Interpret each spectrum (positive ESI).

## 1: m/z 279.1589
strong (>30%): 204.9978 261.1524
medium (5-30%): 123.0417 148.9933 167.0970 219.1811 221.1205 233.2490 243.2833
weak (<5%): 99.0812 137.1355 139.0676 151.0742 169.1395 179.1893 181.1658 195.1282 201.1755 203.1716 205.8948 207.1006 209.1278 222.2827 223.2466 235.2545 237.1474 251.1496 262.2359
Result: Ion formula C16H23O4+; adduct and structure open. This scan alone may not settle the call. Some main peaks are unassigned, so the spectrum may be mixed. Eluted at 80.2 min.

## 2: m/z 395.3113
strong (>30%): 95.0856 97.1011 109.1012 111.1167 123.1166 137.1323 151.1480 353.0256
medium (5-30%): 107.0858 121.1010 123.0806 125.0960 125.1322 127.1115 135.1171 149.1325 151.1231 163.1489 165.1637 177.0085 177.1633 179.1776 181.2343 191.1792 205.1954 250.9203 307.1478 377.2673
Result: Small ions: 165.1637 C12H21+, 163.1489 C12H19+, 151.1480 C11H19+, 151.1231 C9H15N2+, 149.1325 C11H17+, 137.1323 C10H17+, 135.1171 C10H15+, 125.1322 C9H17+, 125.0960 C8H13O+, 123.1166 C9H15+, 123.0806 C8H11O+, 121.1010 C9H13+, 111.1167 C8H15+, 109.1012 C8H13+, 107.0858 C8H11+, 97.1011 C7H13+, 95.0856 C7H11+. Eluted at 80.2 min.

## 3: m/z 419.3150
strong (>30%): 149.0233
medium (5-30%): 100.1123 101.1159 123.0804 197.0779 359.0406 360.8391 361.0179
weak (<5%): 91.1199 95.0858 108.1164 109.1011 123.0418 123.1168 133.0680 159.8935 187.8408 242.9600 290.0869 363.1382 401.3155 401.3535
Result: Tentative composition C26H43O4+. This spectrum alone may not be enough to confirm it. Eluted at 80.3 min.
Peak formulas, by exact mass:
149.0233 C8H5O3+
123.0804 C8H11O+
109.1011 C8H13+
Possible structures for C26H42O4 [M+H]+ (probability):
Diisononyl phthalate, CC(C)CCCCCCOC(=O)c1ccccc1C(=O)OCCCCCCC(C)C 30%
none of these 70%

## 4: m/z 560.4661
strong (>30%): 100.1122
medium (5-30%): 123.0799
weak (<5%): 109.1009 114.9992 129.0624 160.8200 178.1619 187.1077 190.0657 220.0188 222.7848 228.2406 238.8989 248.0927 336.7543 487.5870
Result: Tentative composition C35H62NO4+. This scan alone may not settle the call. Eluted at 80.3 min.
Peak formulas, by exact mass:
123.0799 C8H11O+
109.1009 C8H13+
100.1122 C6H14N+

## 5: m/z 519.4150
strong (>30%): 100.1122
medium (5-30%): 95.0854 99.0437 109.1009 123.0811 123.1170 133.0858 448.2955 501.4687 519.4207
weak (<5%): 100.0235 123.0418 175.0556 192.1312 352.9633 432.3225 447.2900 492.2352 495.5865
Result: Candidate ion formulas, none certain: C31H55N2O4+ (58% of fragment height). Top candidate: [M+H]+ of C31H54N2O4. Assuming C31H55N2O4+: fragment formulas: 123.1170 C9H15+, 123.0811 C8H11O+, 109.1009 C8H13+, 100.1122 C6H14N+, 99.0437 C5H7O2+, 95.0854 C7H11+. Eluted at 80.5 min.

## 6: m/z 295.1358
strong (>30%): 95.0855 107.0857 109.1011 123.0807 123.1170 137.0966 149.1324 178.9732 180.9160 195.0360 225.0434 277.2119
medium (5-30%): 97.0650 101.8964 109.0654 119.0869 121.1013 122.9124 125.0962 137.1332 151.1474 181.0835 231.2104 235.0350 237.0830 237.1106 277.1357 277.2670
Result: Small ions: 151.1474 C11H19+, 149.1324 C11H17+, 137.1332 C10H17+, 137.0966 C9H13O+, 125.0962 C8H13O+, 123.1170 C9H15+, 123.0807 C8H11O+, 121.1013 C9H13+, 109.1011 C8H13+, 109.0654 C7H9O+, 107.0857 C8H11+, 97.0650 C6H9O+, 95.0855 C7H11+. Eluted at 80.5 min.

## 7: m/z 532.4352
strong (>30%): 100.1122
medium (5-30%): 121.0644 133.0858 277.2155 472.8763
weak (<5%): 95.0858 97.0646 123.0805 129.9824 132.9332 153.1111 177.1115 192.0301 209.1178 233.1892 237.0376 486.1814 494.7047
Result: Tentative composition C33H58NO4+. This scan alone may not settle the call. Eluted at 80.7 min.
Peak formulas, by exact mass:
277.2155 C18H29O2+
121.0644 C8H9O+
100.1122 C6H14N+

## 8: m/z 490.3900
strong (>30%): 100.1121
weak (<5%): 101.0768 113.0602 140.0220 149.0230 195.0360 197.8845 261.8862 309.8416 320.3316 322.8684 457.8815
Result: Tentative composition C30H52NO4+. This scan alone may not settle the call. Eluted at 80.8 min.
Peak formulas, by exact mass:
100.1121 C6H14N+

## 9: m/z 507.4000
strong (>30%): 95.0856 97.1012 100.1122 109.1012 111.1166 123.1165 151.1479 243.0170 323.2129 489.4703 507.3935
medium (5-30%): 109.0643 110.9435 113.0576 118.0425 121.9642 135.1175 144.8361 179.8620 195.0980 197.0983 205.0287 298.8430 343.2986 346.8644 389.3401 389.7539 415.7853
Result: Small ions: 151.1479 C11H19+, 135.1175 C10H15+, 123.1165 C9H15+, 111.1166 C8H15+, 109.1012 C8H13+, 100.1122 C6H14N+, 97.1012 C7H13+, 95.0856 C7H11+. Eluted at 80.9 min.

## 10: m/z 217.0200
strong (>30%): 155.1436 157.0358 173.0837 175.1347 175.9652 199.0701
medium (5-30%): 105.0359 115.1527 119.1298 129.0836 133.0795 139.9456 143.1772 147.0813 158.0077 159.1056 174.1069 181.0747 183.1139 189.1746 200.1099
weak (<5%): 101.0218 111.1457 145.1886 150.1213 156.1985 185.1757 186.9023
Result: No annotation. Eluted at 81.0 min.

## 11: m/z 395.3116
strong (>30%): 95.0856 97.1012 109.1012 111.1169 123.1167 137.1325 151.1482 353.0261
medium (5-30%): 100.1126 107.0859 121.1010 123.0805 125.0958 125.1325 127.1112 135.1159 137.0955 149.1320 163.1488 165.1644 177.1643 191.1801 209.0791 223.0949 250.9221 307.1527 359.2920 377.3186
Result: Small ions: 165.1644 C12H21+, 163.1488 C12H19+, 151.1482 C11H19+, 149.1320 C11H17+, 137.1325 C10H17+, 125.1325 C9H17+, 123.1167 C9H15+, 123.0805 C8H11O+, 121.1010 C9H13+, 111.1169 C8H15+, 109.1012 C8H13+, 107.0859 C8H11+, 100.1126 C6H14N+, 97.1012 C7H13+, 95.0856 C7H11+. Eluted at 81.2 min.

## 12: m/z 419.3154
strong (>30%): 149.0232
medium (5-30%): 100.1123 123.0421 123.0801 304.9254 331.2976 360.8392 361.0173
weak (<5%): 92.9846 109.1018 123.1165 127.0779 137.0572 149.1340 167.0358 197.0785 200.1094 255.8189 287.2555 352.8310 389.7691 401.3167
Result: [M+H]+ of C26H42O4; a weak lead is Diisononyl phthalate, CC(C)CCCCCCOC(=O)c1ccccc1C(=O)OCCCCCCC(C)C or something close to it. Eluted at 81.3 min.
Peak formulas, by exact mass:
149.0232 C8H5O3+
123.1165 C9H15+
123.0801 C8H11O+
Possible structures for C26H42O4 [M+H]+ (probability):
Diisononyl phthalate, CC(C)CCCCCCOC(=O)c1ccccc1C(=O)OCCCCCCC(C)C 49%
none of these 51%

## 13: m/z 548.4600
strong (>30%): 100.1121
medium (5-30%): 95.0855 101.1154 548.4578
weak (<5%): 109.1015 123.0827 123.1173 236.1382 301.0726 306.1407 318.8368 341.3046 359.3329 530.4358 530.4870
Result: Small ions: 100.1121 C6H14N+, 95.0855 C7H11+. Eluted at 81.4 min.

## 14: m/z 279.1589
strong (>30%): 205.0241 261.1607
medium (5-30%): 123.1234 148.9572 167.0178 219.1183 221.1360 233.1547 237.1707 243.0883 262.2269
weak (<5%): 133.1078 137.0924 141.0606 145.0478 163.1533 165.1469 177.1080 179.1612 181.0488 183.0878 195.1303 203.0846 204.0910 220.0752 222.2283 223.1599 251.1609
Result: Ion formula C16H23O4+; adduct and structure open. This scan alone may not settle the call. Some main peaks are unassigned, so the spectrum may be mixed. Eluted at 81.5 min.

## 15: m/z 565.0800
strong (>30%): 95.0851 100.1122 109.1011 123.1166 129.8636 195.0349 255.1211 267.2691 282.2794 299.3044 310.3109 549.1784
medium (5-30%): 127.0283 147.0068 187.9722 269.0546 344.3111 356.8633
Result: Small ions: 123.1166 C9H15+, 109.1011 C8H13+, 100.1122 C6H14N+, 95.0851 C7H11+. Eluted at 81.5 min.

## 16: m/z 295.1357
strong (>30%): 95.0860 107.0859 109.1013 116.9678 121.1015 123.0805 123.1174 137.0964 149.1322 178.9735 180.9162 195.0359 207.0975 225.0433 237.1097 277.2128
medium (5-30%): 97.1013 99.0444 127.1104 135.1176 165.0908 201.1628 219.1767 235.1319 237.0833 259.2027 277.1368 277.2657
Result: Small ions: 149.1322 C11H17+, 137.0964 C9H13O+, 135.1176 C10H15+, 123.1174 C9H15+, 123.0805 C8H11O+, 121.1015 C9H13+, 109.1013 C8H13+, 107.0859 C8H11+, 99.0444 C5H7O2+, 97.1013 C7H13+, 95.0860 C7H11+. Eluted at 81.6 min.

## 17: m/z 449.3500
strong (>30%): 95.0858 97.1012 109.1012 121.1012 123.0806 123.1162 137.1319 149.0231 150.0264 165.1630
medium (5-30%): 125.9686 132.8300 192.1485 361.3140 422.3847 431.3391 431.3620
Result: Mass differences fit H2O to 431.3391. Small ions: 165.1630 C12H21+, 137.1319 C10H17+, 123.1162 C9H15+, 123.0806 C8H11O+, 121.1012 C9H13+, 109.1012 C8H13+, 97.1012 C7H13+, 95.0858 C7H11+. Eluted at 81.6 min.

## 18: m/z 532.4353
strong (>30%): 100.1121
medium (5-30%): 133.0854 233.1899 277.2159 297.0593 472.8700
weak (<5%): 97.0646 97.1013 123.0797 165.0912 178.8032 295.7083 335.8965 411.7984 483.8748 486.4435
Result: Ion formula C33H58NO4+; adduct and structure open. This scan alone may not settle the call. Eluted at 81.7 min.
Peak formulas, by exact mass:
277.2159 C18H29O2+
233.1899 C16H25O+
165.0912 C10H13O2+
100.1121 C6H14N+
97.0646 C6H9O+

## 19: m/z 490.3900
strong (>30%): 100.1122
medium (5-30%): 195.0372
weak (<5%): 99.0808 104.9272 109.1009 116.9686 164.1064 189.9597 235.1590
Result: Tentative composition C30H52NO4+. This scan alone may not settle the call. Eluted at 81.9 min.
Peak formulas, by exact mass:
100.1122 C6H14N+

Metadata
Organism: Mus musculus
Acquired on: LTQ Orbitrap Velos
Method: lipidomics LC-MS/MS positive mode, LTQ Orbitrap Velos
Material: lung
Time: 1 days
Title: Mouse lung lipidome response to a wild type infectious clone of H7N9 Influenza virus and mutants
